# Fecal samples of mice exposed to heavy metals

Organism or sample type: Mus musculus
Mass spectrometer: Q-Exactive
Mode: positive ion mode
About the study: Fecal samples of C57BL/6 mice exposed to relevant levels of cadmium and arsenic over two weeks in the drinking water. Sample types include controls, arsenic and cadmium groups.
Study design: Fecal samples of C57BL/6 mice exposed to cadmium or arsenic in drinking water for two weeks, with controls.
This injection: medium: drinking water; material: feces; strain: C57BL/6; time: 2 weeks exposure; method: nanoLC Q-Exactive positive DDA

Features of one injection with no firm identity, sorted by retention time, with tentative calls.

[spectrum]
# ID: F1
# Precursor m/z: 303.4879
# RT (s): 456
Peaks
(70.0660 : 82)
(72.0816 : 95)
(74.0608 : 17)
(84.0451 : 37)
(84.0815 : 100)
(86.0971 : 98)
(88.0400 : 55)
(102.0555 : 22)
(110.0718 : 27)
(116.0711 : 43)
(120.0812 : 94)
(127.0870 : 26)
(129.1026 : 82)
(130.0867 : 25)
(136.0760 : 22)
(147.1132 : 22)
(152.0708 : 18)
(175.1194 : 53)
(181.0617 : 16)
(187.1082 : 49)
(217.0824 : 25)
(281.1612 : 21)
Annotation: Low-mass fragments fit 102.0555 C4H8NO2+, 88.0400 C3H6NO2+, 86.0971 C5H12N+, 84.0815 C5H10N+, 84.0451 C4H6NO+, 74.0608 C3H8NO+, 72.0816 C4H10N+, 70.0660 C4H8N+. Commonly read as 84.0815 (lysine or pipecolate immonium), 84.0451 (glutamate or glutamine fragment), 70.0660 (proline immonium), though other structures fit. No confident formula. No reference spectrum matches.

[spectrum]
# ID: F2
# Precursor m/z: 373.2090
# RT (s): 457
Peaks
(60.0453 : 31) <C2H6NO+>
(70.0659 : 29) <C4H8N+>
(72.0815 : 29) <C4H10N+>
(73.0475 : 43)
(74.0608 : 13) <C3H8NO+>
(84.0451 : 19) <C4H6NO+>
(84.0814 : 33) <C5H10N+>
(86.0970 : 100) <C5H12N+>
(87.0559 : 13) <C3H7N2O+>
(88.0399 : 12) <C3H6NO2+>
(91.0579 : 47)
(102.0555 : 14) <C4H8NO2+>
(110.0717 : 70) <C5H8N3+>
(129.1025 : 31) <C6H13N2O+>
(147.1130 : 14) <C6H15N2O2+>
(159.0766 : 35) <C6H11N2O3+>
(167.0930 : 12)
(173.1287 : 52) <C8H17N2O2+>
(195.0882 : 17) <C8H11N4O2+ loss of C8H18O4>
(239.1143 : 18) <C10H15N4O3+ loss of C6H14O3>
(287.0077 : 41)
(357.0688 : 14)
Annotation: Ion formula probably C16H29N4O6+. Estimated probability 0.50.

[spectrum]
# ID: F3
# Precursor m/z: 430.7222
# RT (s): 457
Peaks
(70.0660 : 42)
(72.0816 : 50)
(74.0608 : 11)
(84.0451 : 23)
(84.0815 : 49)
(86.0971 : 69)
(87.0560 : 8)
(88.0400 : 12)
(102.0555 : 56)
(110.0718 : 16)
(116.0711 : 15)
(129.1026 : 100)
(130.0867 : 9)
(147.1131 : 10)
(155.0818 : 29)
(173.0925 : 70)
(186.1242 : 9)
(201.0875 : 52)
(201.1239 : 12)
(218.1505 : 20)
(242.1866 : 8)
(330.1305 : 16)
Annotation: Low-mass fragments fit 173.0925 C7H13N2O3+, 147.1131 C6H15N2O2+, 116.0711 C5H10NO2+, 110.0718 C5H8N3+, 102.0555 C4H8NO2+, 88.0400 C3H6NO2+, 87.0560 C3H7N2O+, 86.0971 C5H12N+, 84.0815 C5H10N+, 84.0451 C4H6NO+, 74.0608 C3H8NO+, 72.0816 C4H10N+, 70.0660 C4H8N+. Commonly read as 110.0718 (histidine immonium), 86.0971 (leucine or isoleucine immonium), 84.0815 (lysine or pipecolate immonium), though other structures fit. No confident formula. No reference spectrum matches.

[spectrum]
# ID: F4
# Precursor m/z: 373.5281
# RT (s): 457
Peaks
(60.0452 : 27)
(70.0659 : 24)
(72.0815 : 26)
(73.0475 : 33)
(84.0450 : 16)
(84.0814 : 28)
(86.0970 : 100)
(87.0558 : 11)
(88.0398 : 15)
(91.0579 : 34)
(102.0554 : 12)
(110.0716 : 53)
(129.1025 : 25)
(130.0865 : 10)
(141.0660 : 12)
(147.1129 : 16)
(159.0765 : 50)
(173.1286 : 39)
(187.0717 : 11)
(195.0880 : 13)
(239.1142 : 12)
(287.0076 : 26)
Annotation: Low-mass fragments fit 159.0765 C6H11N2O3+, 147.1129 C6H15N2O2+, 141.0660 C6H9N2O2+, 110.0716 C5H8N3+, 102.0554 C4H8NO2+, 88.0398 C3H6NO2+, 87.0558 C3H7N2O+, 86.0970 C5H12N+, 84.0814 C5H10N+, 84.0450 C4H6NO+, 72.0815 C4H10N+, 70.0659 C4H8N+, 60.0452 C2H6NO+. Commonly read as 110.0716 (histidine immonium), 86.0970 (leucine or isoleucine immonium), 84.0814 (lysine or pipecolate immonium), though other structures fit. No confident formula. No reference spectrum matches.

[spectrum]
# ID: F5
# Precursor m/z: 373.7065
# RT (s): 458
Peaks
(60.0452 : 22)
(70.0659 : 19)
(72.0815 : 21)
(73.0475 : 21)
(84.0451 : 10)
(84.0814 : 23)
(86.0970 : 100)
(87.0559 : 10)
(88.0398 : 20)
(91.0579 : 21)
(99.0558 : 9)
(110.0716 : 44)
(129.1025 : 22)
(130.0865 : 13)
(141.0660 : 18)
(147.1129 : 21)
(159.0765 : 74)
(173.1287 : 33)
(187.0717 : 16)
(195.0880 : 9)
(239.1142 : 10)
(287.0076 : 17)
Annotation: Low-mass fragments fit 159.0765 C6H11N2O3+, 147.1129 C6H15N2O2+, 141.0660 C6H9N2O2+, 110.0716 C5H8N3+, 99.0558 C4H7N2O+, 88.0398 C3H6NO2+, 87.0559 C3H7N2O+, 86.0970 C5H12N+, 84.0814 C5H10N+, 84.0451 C4H6NO+, 72.0815 C4H10N+, 70.0659 C4H8N+, 60.0452 C2H6NO+. Commonly read as 110.0716 (histidine immonium), 86.0970 (leucine or isoleucine immonium), 84.0814 (lysine or pipecolate immonium), though other structures fit. No confident formula. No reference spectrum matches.

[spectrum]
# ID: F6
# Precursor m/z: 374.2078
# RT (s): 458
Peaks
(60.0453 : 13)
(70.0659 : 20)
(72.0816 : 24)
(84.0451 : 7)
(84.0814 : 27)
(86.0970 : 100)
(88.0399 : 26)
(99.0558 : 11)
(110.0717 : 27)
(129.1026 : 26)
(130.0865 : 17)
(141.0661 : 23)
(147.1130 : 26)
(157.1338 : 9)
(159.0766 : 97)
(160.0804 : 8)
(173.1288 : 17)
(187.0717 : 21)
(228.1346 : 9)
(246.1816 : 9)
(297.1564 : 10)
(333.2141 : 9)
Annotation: Formula candidates: C20H28N3O4+, score 0.71. The first would be C20H27N3O4 as [M+H]+. If C20H28N3O4+: fragments: 228.1346 C10H18N3O3+, 187.0717 C7H11N2O4+, 173.1288 C8H17N2O2+, 159.0766 C6H11N2O3+, 157.1338 C8H17N2O+, 147.1130 C6H15N2O2+, 141.0661 C6H9N2O2+, 130.0865 C6H12NO2+, 129.1026 C6H13N2O+, 110.0717 C5H8N3+, 99.0558 C4H7N2O+, 88.0399 C3H6NO2+, 86.0970 C5H12N+, 84.0814 C5H10N+, 84.0451 C4H6NO+, 72.0816 C4H10N+, 70.0659 C4H8N+, 60.0453 C2H6NO+. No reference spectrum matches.

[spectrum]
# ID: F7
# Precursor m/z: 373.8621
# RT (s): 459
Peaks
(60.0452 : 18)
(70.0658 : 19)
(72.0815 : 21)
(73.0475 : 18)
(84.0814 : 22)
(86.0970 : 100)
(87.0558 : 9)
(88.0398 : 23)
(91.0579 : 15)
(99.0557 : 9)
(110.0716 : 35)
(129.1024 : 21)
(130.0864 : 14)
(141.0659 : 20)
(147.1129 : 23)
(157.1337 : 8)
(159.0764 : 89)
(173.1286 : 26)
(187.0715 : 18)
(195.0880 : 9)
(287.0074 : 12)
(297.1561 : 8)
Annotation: Low-mass fragments fit 159.0764 C6H11N2O3+, 147.1129 C6H15N2O2+, 141.0659 C6H9N2O2+, 110.0716 C5H8N3+, 99.0557 C4H7N2O+, 88.0398 C3H6NO2+, 87.0558 C3H7N2O+, 86.0970 C5H12N+, 84.0814 C5H10N+, 72.0815 C4H10N+, 70.0658 C4H8N+, 60.0452 C2H6NO+. Commonly read as 110.0716 (histidine immonium), 86.0970 (leucine or isoleucine immonium), 84.0814 (lysine or pipecolate immonium), though other structures fit. No confident formula. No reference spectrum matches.

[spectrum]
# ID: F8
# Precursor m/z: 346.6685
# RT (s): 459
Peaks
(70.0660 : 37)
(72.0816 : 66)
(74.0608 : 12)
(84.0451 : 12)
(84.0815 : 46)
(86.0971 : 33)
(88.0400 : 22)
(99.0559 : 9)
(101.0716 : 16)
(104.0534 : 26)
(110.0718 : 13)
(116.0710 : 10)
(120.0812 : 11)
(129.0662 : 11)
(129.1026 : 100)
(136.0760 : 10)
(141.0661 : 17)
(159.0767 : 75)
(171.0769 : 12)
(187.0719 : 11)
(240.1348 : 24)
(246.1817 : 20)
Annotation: Low-mass fragments fit 141.0661 C6H9N2O2+, 129.0662 C5H9N2O2+, 120.0812 C8H10N+, 116.0710 C5H10NO2+, 110.0718 C5H8N3+, 101.0716 C4H9N2O+, 99.0559 C4H7N2O+, 88.0400 C3H6NO2+, 86.0971 C5H12N+, 84.0815 C5H10N+, 84.0451 C4H6NO+, 74.0608 C3H8NO+, 72.0816 C4H10N+, 70.0660 C4H8N+. Commonly read as 86.0971 (leucine or isoleucine immonium), 84.0815 (lysine or pipecolate immonium), 70.0660 (proline immonium), though other structures fit. No confident formula. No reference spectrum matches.

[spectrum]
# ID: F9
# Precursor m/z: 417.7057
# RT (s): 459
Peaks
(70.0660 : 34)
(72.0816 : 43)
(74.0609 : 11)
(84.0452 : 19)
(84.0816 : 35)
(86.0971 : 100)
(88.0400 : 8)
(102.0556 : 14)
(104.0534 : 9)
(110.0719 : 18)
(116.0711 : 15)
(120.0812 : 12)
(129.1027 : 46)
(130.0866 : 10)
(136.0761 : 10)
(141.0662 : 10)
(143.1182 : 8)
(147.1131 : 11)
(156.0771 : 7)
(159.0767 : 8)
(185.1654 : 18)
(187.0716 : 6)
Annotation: Low-mass fragments fit 159.0767 C6H11N2O3+, 156.0771 C6H10N3O2+, 147.1131 C6H15N2O2+, 141.0662 C6H9N2O2+, 120.0812 C8H10N+, 116.0711 C5H10NO2+, 110.0719 C5H8N3+, 102.0556 C4H8NO2+, 88.0400 C3H6NO2+, 86.0971 C5H12N+, 84.0816 C5H10N+, 84.0452 C4H6NO+, 74.0609 C3H8NO+, 72.0816 C4H10N+, 70.0660 C4H8N+. Commonly read as 110.0719 (histidine immonium), 86.0971 (leucine or isoleucine immonium), 84.0816 (lysine or pipecolate immonium), though other structures fit. No confident formula. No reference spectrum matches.

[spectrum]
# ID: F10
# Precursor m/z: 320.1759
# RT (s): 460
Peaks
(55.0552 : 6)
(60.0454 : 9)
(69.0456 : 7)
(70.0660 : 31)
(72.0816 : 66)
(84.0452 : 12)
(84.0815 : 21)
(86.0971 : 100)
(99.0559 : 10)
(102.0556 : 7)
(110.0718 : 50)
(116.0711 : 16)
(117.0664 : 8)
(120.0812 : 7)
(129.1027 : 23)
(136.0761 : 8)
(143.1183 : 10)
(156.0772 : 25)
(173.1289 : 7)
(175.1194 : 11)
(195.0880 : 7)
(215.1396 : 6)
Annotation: Formula candidates: C20H22N3O+, score 0.57. The first would be C20H21N3O as [M+H]+. If C20H22N3O+: fragments: 143.1183 C7H15N2O+, 136.0761 C8H10NO+, 129.1027 C6H13N2O+, 120.0812 C8H10N+, 110.0718 C5H8N3+, 99.0559 C4H7N2O+, 86.0971 C5H12N+, 84.0815 C5H10N+, 84.0452 C4H6NO+, 72.0816 C4H10N+, 70.0660 C4H8N+, 69.0456 C3H5N2+, 60.0454 C2H6NO+, 55.0552 C4H7+. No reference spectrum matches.

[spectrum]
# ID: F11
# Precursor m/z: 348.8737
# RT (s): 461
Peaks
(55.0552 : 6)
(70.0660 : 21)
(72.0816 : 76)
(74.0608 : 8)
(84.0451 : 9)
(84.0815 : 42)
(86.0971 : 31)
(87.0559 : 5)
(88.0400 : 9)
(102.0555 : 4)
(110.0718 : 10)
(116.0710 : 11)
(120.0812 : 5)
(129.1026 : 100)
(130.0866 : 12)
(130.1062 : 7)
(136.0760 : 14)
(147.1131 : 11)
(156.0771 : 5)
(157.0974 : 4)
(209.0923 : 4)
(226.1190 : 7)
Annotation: Low-mass fragments fit 147.1131 C6H15N2O2+, 120.0812 C8H10N+, 116.0710 C5H10NO2+, 110.0718 C5H8N3+, 88.0400 C3H6NO2+, 87.0559 C3H7N2O+, 86.0971 C5H12N+, 84.0815 C5H10N+, 84.0451 C4H6NO+, 74.0608 C3H8NO+, 72.0816 C4H10N+, 70.0660 C4H8N+, 55.0552 C4H7+. Commonly read as 84.0815 (lysine or pipecolate immonium), 70.0660 (proline immonium), though other structures fit. No confident formula. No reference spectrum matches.

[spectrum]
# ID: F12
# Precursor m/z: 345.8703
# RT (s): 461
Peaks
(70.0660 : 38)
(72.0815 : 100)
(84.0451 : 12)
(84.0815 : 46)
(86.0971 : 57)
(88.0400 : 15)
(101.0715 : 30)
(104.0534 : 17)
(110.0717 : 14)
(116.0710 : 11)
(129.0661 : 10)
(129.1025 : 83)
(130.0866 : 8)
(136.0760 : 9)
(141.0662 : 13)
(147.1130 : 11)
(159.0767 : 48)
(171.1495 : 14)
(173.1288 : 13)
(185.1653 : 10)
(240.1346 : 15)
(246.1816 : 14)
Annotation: Low-mass fragments fit 141.0662 C6H9N2O2+, 129.0661 C5H9N2O2+, 116.0710 C5H10NO2+, 110.0717 C5H8N3+, 101.0715 C4H9N2O+, 88.0400 C3H6NO2+, 86.0971 C5H12N+, 84.0815 C5H10N+, 84.0451 C4H6NO+, 72.0815 C4H10N+, 70.0660 C4H8N+. Commonly read as 86.0971 (leucine or isoleucine immonium), 84.0815 (lysine or pipecolate immonium), 70.0660 (proline immonium), though other structures fit. No confident formula. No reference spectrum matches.

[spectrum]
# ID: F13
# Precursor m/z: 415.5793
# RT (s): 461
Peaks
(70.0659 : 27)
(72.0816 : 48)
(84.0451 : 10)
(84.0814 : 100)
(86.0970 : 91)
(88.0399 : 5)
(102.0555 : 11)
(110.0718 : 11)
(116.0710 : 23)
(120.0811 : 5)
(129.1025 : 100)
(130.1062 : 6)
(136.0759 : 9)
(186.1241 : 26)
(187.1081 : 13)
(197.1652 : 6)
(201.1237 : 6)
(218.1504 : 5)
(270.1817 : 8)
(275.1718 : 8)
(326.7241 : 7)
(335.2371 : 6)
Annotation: Low-mass fragments fit 120.0811 C8H10N+, 116.0710 C5H10NO2+, 110.0718 C5H8N3+, 102.0555 C4H8NO2+, 88.0399 C3H6NO2+, 86.0970 C5H12N+, 84.0814 C5H10N+, 84.0451 C4H6NO+, 72.0816 C4H10N+, 70.0659 C4H8N+. Commonly read as 86.0970 (leucine or isoleucine immonium), 84.0814 (lysine or pipecolate immonium), 70.0659 (proline immonium), though other structures fit. No confident formula. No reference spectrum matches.

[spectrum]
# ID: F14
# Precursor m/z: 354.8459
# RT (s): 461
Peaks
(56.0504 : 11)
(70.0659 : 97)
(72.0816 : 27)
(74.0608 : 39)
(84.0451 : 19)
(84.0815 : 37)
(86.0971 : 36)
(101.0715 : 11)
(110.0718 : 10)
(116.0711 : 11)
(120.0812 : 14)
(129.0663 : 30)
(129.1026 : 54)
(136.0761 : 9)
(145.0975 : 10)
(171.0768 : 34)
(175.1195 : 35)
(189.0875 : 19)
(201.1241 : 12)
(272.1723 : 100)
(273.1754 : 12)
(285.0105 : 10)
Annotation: Low-mass fragments fit 145.0975 C6H13N2O2+, 129.0663 C5H9N2O2+, 120.0812 C8H10N+, 116.0711 C5H10NO2+, 110.0718 C5H8N3+, 101.0715 C4H9N2O+, 86.0971 C5H12N+, 84.0815 C5H10N+, 84.0451 C4H6NO+, 74.0608 C3H8NO+, 72.0816 C4H10N+, 70.0659 C4H8N+, 56.0504 C3H6N+. Commonly read as 86.0971 (leucine or isoleucine immonium), 84.0815 (lysine or pipecolate immonium), 84.0451 (glutamate or glutamine fragment), though other structures fit. No confident formula. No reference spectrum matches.

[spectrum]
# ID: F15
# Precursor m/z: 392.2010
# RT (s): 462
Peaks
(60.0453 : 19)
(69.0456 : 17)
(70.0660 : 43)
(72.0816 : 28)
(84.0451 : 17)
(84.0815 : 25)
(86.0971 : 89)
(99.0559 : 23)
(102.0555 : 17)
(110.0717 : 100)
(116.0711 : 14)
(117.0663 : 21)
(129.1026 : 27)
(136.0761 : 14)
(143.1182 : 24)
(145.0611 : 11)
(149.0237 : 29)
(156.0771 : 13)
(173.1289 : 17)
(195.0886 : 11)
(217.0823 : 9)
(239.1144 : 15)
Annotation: Low-mass fragments fit 156.0771 C6H10N3O2+, 145.0611 C5H9N2O3+, 117.0663 C4H9N2O2+, 116.0711 C5H10NO2+, 110.0717 C5H8N3+, 102.0555 C4H8NO2+, 99.0559 C4H7N2O+, 86.0971 C5H12N+, 84.0815 C5H10N+, 84.0451 C4H6NO+, 72.0816 C4H10N+, 70.0660 C4H8N+, 69.0456 C3H5N2+, 60.0453 C2H6NO+. Commonly read as 110.0717 (histidine immonium), 86.0971 (leucine or isoleucine immonium), 84.0815 (lysine or pipecolate immonium), though other structures fit. Formula candidates: C20H30N3O3S+, score 0.40. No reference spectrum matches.

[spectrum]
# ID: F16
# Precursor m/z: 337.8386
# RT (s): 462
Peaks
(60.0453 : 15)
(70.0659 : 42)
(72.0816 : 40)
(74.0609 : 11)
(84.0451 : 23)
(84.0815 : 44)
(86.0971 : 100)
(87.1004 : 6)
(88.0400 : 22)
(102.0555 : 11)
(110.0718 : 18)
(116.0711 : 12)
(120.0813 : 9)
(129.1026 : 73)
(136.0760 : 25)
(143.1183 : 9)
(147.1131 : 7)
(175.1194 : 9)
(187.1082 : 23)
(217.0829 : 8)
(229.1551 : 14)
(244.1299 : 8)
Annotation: Low-mass fragments fit 120.0813 C8H10N+, 116.0711 C5H10NO2+, 110.0718 C5H8N3+, 102.0555 C4H8NO2+, 88.0400 C3H6NO2+, 86.0971 C5H12N+, 84.0815 C5H10N+, 84.0451 C4H6NO+, 74.0609 C3H8NO+, 72.0816 C4H10N+, 70.0659 C4H8N+, 60.0453 C2H6NO+. Commonly read as 110.0718 (histidine immonium), 86.0971 (leucine or isoleucine immonium), 84.0815 (lysine or pipecolate immonium), though other structures fit. No confident formula. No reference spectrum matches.

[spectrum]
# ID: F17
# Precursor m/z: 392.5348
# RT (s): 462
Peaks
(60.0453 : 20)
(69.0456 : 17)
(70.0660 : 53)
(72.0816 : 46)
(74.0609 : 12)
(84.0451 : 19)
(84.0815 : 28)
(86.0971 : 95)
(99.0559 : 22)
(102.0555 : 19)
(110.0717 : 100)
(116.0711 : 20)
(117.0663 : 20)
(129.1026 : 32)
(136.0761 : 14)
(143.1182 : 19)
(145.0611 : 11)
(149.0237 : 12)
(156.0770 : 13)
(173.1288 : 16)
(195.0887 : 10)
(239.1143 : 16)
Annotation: Low-mass fragments fit 156.0770 C6H10N3O2+, 145.0611 C5H9N2O3+, 117.0663 C4H9N2O2+, 116.0711 C5H10NO2+, 110.0717 C5H8N3+, 102.0555 C4H8NO2+, 99.0559 C4H7N2O+, 86.0971 C5H12N+, 84.0815 C5H10N+, 84.0451 C4H6NO+, 74.0609 C3H8NO+, 72.0816 C4H10N+, 70.0660 C4H8N+, 69.0456 C3H5N2+, 60.0453 C2H6NO+. Commonly read as 110.0717 (histidine immonium), 86.0971 (leucine or isoleucine immonium), 84.0815 (lysine or pipecolate immonium), though other structures fit. No confident formula. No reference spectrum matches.

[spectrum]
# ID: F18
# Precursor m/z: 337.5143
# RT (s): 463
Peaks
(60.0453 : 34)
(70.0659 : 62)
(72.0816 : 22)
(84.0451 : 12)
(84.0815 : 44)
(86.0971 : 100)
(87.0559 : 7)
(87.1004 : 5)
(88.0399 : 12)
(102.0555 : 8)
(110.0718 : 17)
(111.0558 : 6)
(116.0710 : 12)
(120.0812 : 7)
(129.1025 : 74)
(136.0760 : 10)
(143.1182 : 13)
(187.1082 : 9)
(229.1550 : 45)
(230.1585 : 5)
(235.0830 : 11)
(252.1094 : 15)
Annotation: Low-mass fragments fit 120.0812 C8H10N+, 116.0710 C5H10NO2+, 111.0558 C5H7N2O+, 110.0718 C5H8N3+, 102.0555 C4H8NO2+, 88.0399 C3H6NO2+, 87.0559 C3H7N2O+, 86.0971 C5H12N+, 84.0815 C5H10N+, 84.0451 C4H6NO+, 72.0816 C4H10N+, 70.0659 C4H8N+, 60.0453 C2H6NO+. Commonly read as 110.0718 (histidine immonium), 86.0971 (leucine or isoleucine immonium), 84.0815 (lysine or pipecolate immonium), though other structures fit. No confident formula. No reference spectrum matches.

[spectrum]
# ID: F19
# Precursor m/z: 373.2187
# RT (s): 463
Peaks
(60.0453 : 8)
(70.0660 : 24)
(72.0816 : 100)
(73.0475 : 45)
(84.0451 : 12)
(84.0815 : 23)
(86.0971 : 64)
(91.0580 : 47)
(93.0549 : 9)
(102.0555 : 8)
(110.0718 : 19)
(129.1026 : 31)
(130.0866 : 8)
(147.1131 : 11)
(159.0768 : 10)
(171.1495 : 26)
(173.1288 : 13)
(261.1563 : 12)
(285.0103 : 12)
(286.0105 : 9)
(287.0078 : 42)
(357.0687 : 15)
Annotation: Low-mass fragments fit 159.0768 C6H11N2O3+, 147.1131 C6H15N2O2+, 110.0718 C5H8N3+, 102.0555 C4H8NO2+, 93.0549 C3H9O3+, 86.0971 C5H12N+, 84.0815 C5H10N+, 84.0451 C4H6NO+, 72.0816 C4H10N+, 70.0660 C4H8N+, 60.0453 C2H6NO+. Commonly read as 110.0718 (histidine immonium), 86.0971 (leucine or isoleucine immonium), 84.0815 (lysine or pipecolate immonium), though other structures fit. No confident formula. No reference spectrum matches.

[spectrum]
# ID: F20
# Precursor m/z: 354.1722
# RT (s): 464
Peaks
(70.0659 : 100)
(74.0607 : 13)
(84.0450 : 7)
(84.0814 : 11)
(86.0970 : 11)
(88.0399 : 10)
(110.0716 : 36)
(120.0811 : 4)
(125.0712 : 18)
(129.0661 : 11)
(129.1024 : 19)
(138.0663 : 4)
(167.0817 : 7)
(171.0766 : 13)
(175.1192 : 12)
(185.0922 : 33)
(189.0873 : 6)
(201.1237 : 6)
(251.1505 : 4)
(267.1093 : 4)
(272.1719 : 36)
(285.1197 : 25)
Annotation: Low-mass fragments fit 129.0661 C5H9N2O2+, 110.0716 C5H8N3+, 88.0399 C3H6NO2+, 86.0970 C5H12N+, 84.0814 C5H10N+, 84.0450 C4H6NO+, 74.0607 C3H8NO+, 70.0659 C4H8N+. Commonly read as 110.0716 (histidine immonium), 70.0659 (proline immonium), though other structures fit. No confident formula. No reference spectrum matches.

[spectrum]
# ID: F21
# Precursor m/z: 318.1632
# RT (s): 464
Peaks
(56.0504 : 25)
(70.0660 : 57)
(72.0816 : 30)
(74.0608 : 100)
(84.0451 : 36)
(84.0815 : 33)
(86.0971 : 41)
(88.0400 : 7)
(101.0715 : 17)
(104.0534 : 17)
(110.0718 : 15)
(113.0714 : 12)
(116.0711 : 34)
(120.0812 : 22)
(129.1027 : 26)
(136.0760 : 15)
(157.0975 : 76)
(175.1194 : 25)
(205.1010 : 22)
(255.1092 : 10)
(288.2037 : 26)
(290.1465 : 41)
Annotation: Low-mass fragments fit 120.0812 C8H10N+, 116.0711 C5H10NO2+, 113.0714 C5H9N2O+, 110.0718 C5H8N3+, 101.0715 C4H9N2O+, 88.0400 C3H6NO2+, 86.0971 C5H12N+, 84.0815 C5H10N+, 84.0451 C4H6NO+, 74.0608 C3H8NO+, 72.0816 C4H10N+, 70.0660 C4H8N+, 56.0504 C3H6N+. Commonly read as 120.0812 (phenylalanine immonium), 86.0971 (leucine or isoleucine immonium), 84.0815 (lysine or pipecolate immonium), though other structures fit. No confident formula. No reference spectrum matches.

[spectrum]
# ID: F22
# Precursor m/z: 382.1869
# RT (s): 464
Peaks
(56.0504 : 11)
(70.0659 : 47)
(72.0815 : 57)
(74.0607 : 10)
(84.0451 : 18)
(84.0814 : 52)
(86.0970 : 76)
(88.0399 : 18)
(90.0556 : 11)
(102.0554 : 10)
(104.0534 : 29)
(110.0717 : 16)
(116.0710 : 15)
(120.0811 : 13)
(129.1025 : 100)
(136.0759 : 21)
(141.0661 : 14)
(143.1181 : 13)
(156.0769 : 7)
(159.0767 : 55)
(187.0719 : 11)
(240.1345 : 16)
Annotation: Low-mass fragments fit 159.0767 C6H11N2O3+, 156.0769 C6H10N3O2+, 141.0661 C6H9N2O2+, 120.0811 C8H10N+, 116.0710 C5H10NO2+, 110.0717 C5H8N3+, 102.0554 C4H8NO2+, 90.0556 C3H8NO2+, 88.0399 C3H6NO2+, 86.0970 C5H12N+, 84.0814 C5H10N+, 84.0451 C4H6NO+, 74.0607 C3H8NO+, 72.0815 C4H10N+, 70.0659 C4H8N+, 56.0504 C3H6N+. Commonly read as 110.0717 (histidine immonium), 86.0970 (leucine or isoleucine immonium), 84.0814 (lysine or pipecolate immonium), though other structures fit. No confident formula. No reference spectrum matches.
